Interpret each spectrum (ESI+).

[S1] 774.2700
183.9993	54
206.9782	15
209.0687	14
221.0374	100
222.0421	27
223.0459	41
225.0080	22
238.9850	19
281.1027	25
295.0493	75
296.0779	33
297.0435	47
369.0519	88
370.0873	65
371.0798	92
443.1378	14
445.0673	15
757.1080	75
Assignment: Reads as siloxane background ion. A better scan would help confirm this. tR 23.9 min.

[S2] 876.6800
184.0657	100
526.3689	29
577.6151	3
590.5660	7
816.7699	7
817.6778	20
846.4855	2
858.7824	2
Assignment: Tentative composition C50H96NNaO7P+. Another ion of the same compound would help confirm this. tR 24.0 min.

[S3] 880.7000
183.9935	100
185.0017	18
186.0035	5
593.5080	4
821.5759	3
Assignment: A weak lead: PC O-44:5, C52H96NO7P, [M+H]+. The selected precursor is its M+2 isotope peak. tR 24.0 min.

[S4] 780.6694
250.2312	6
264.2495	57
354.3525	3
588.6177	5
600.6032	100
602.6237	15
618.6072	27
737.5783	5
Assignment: Tentative composition C47H90NO7+. tR 24.0 min.

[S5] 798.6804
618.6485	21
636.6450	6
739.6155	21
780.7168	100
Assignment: Ion formula C47H92NO8+; adduct and structure open. A better scan would help confirm this. Some main peaks are unassigned, so the spectrum may be mixed. tR 24.0 min.

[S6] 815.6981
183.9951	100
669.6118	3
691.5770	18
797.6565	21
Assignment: Ion formula C47H96N2O6P+; adduct and structure open. tR 24.1 min.

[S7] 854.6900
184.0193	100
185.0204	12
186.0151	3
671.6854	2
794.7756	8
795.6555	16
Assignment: Tentative composition C50H95NO7P+. The selected precursor is its M+2 isotope peak. tR 24.1 min.

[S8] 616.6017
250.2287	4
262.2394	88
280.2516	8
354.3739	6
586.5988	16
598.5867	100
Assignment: Ion formula C41H78NO2+; adduct and structure open. A better scan would help confirm this. tR 24.2 min.

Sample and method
Species: Homo sapiens
Mass spectrometer: LTQ Velos ETD
Clinical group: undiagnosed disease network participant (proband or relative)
Method: LC-MS/MS lipidomics, positive mode
Material: blood plasma
Title: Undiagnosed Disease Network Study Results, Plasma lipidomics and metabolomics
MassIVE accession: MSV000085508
